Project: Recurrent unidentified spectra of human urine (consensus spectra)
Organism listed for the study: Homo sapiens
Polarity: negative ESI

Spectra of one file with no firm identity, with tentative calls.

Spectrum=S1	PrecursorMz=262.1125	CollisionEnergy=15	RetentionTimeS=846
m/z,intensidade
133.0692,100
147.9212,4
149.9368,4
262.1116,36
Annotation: Best ion formula, uncertain: C11H20NO4S-.
Annotated peaks: 262.1116: C11H20NO4S- (precursor) | 133.0692: C6H13OS-
Possible structures for C11H21NO4S [M-H]- (probability): 2-acetamido-3-(6-hydroxyhexylsulfanyl)propanoic acid, CC(=O)NC(CSCCCCCCO)C(=O)O: 0.16 | not listed: 0.84

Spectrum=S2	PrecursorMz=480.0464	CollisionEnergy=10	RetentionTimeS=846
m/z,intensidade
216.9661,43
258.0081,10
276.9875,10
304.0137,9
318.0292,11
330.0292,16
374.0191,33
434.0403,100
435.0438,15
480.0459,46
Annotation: Best ion formula, uncertain: C16H18NO14S-.
Annotated peaks: 480.0459: C16H18NO14S- (precursor) | 434.0403: C15H16NO12S- | 374.0191: C13H12NO10S- | 304.0137: C10H10NO8S- | 276.9875: C5H9O11S- | 258.0081: C9H8NO6S- | 216.9661: C3H5O9S-

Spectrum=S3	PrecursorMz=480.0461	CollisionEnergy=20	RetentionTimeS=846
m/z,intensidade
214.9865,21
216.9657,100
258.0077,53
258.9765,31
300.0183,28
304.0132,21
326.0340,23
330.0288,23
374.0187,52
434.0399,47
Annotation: Best ion formula, uncertain: C16H18NO14S-.
Annotated peaks: 434.0399: C15H16NO12S- | 374.0187: C13H12NO10S- | 304.0132: C10H10NO8S- | 300.0183: C11H10NO7S- | 258.9765: C5H7O10S- | 258.0077: C9H8NO6S- | 216.9657: C3H5O9S- | 214.9865: C4H7O8S-

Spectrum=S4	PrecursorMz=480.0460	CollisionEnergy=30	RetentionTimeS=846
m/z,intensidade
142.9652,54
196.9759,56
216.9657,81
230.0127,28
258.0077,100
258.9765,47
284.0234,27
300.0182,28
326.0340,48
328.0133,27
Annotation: Tentative formulas, best first: C16H18NO14S- (100% of fragment height). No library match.

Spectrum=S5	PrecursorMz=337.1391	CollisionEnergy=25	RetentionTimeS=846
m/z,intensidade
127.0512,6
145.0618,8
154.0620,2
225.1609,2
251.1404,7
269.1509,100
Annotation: Tentative formulas, best first: C16H21N2O6- (90% of fragment height). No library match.

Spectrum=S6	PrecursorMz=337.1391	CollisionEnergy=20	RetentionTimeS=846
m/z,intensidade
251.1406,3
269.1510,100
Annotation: Tentative formulas, best first: C16H21N2O6- (100% of fragment height). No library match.

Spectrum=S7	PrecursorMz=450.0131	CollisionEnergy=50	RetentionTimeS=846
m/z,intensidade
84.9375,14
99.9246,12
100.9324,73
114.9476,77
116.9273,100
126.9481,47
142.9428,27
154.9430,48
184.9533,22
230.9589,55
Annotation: Reads as inorganic or metal-containing ion.

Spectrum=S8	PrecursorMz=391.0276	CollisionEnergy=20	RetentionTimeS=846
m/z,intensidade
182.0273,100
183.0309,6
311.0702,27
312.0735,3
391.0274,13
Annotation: Neutral losses: SO3 to 311.0702. Tentative formulas, best first: C13H15N2O8S2- (100% of fragment height). The first would be C13H16N2O8S2 as [M-H]-. Under C13H15N2O8S2-: peaks explained: 311.0702 C13H15N2O5S-, 182.0273 C8H8NO2S-. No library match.

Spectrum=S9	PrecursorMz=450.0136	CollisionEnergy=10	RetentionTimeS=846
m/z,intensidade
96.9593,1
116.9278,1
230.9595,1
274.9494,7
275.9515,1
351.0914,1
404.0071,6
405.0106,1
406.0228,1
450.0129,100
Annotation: Reads as inorganic or metal-containing ion. This scan alone may not settle the call.

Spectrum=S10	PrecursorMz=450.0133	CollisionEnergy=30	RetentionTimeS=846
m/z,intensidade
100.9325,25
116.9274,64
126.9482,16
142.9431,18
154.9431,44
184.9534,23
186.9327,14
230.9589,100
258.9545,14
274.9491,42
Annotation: Reads as inorganic or metal-containing ion.

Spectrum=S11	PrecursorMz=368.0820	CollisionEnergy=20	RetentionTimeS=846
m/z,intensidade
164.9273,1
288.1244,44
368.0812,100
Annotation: Best ion formula, uncertain: C16H18NO7S-.
Annotated peaks: 368.0812: C16H18NO7S- (precursor) | 288.1244: C16H18NO4-

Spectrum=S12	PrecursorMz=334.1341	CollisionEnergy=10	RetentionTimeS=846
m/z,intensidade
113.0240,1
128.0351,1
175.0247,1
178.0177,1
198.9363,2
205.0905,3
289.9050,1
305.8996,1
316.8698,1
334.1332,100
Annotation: Ion C14H24NO6S-, likely [M-H]- of C14H25NO6S; structure open. Likely class: Carboxylic acids and derivatives. This scan alone may not settle the call.
Annotated peaks: 334.1332: C14H24NO6S- (precursor) | 205.0905: C9H17O3S- | 178.0177: C5H8NO4S- | 175.0247: C6H7O6- | 128.0351: C5H6NO3- | 113.0240: C5H5O3-
Possible structures for C14H25NO6S [M-H]- (probability): CCCCCC(O)C(CC(=O)O)SCC(NC(C)=O)C(=O)O: 0.07 | CC(=O)NC(CSC(CCCCCCO)CC(=O)O)C(=O)O (in silico): 0.06 | not listed: 0.87

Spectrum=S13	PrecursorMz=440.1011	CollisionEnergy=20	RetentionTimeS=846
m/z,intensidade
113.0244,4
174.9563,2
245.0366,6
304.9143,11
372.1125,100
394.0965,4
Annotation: Tentative formulas, best first: C19H22NO9S- (87% of fragment height). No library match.

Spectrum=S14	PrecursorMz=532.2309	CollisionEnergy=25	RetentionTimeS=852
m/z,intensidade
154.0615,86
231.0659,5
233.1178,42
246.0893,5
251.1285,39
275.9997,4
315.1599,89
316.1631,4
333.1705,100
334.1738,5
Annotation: Tentative formulas, best first: C26H34N3O9- (97% of fragment height). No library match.

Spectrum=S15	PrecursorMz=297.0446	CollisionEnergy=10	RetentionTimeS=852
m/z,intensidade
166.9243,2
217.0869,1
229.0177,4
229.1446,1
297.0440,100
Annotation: Ion C13H13O6S-, likely [M-H]- of C13H14O6S; structure open. This scan alone may not settle the call.
Annotated peaks: 297.0440: C13H13O6S- (precursor) | 229.0177: C9H9O5S- | 217.0869: C13H13O3-

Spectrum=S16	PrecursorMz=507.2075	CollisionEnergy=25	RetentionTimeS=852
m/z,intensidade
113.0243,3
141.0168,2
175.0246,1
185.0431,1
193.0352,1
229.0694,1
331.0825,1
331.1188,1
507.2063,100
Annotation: Ion C22H35O13-, likely [M-H]- of C22H36O13; structure open.
Annotated peaks: 507.2063: C22H35O13- (precursor) | 193.0352: C6H9O7- | 175.0246: C6H7O6- | 113.0243: C5H5O3-

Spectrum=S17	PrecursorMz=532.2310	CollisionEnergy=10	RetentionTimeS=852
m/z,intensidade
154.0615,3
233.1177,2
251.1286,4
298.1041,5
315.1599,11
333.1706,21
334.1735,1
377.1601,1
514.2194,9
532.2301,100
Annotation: Neutral losses: H2O to 514.2194. Tentative formulas, best first: C26H34N3O9- (96% of fragment height). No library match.

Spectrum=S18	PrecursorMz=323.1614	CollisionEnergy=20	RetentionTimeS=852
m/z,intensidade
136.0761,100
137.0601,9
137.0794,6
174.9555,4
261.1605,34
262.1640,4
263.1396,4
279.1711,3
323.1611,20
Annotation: Ion C16H23N2O5-, likely [M-H]- of C16H24N2O5; structure open.
Annotated peaks: 323.1611: C16H23N2O5- (precursor) | 263.1396: C14H19N2O3- | 261.1605: C15H21N2O2- | 137.0601: C8H9O2- | 136.0761: C8H10NO-

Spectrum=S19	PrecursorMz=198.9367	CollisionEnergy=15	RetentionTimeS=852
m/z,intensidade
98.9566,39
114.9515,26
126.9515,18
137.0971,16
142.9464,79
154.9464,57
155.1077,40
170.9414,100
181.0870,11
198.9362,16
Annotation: Reads as inorganic or metal-containing ion.

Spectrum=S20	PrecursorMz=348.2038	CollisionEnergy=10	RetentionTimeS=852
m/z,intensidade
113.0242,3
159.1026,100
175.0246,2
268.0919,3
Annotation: Best ion formula, uncertain: C16H30NO7-.
Annotated peaks: 159.1026: C8H15O3-

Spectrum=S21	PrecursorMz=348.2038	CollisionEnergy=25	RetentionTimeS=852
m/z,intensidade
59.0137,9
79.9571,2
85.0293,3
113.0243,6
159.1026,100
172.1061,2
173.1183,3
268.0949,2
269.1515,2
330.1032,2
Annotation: Best ion formula, uncertain: C16H30NO7-.
Annotated peaks: 159.1026: C8H15O3- | 113.0243: C5H5O3- | 59.0137: C2H3O2-

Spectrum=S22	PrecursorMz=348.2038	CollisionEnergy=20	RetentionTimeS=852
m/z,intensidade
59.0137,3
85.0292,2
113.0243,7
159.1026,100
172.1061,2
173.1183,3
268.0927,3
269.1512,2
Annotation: Best ion formula, uncertain: C16H30NO7-.
Annotated peaks: 159.1026: C8H15O3- | 113.0243: C5H5O3-

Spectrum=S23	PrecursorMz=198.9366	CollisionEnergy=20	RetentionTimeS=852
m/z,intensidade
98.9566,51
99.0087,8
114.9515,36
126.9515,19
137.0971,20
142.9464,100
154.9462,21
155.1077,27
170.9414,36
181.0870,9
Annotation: Reads as inorganic or metal-containing ion.

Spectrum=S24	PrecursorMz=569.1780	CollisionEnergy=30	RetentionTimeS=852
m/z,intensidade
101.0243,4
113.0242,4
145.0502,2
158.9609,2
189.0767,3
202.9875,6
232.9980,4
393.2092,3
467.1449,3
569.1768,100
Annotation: Low-mass fragments fit 113.0242 C5H5O3-, 101.0243 C4H5O3-. Possible markers: 113.0242 (hexuronic acid or hexose fragment). No formula scored well. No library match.

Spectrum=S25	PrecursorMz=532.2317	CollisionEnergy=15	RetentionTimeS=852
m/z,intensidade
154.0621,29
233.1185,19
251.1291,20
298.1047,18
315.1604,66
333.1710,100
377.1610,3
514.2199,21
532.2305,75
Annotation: Neutral losses: H2O to 514.2199. Tentative formulas, best first: C26H34N3O9- (100% of fragment height). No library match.

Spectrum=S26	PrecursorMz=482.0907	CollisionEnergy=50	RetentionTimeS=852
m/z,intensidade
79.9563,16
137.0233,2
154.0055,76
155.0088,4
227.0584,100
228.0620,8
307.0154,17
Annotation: Tentative formulas, best first: C19H20N3O10S- (100% of fragment height). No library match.

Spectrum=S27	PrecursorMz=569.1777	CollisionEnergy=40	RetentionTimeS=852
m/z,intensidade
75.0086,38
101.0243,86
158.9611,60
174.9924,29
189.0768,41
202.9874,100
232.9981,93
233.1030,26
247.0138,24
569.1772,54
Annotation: Low-mass fragments fit 101.0243 C4H5O3-, 75.0086 C2H3O3-. Tentative formulas, best first: C19H39O15P2- (100% of fragment height). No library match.

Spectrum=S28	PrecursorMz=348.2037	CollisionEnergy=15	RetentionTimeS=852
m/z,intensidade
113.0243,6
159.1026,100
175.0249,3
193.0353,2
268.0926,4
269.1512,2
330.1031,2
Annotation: Best ion formula, uncertain: C16H30NO7-.
Annotated peaks: 159.1026: C8H15O3- | 113.0243: C5H5O3-

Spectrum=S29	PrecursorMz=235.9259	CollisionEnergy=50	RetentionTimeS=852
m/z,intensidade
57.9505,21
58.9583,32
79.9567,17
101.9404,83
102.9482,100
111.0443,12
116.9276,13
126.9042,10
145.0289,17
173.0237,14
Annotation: Reads as inorganic or metal-containing ion.

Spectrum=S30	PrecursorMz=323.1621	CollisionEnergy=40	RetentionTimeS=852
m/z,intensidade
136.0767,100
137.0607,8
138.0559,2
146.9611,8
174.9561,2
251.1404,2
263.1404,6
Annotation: Ion C16H23N2O5-, likely [M-H]- of C16H24N2O5; structure open.
Annotated peaks: 263.1404: C14H19N2O3- | 137.0607: C8H9O2- | 136.0767: C8H10NO-
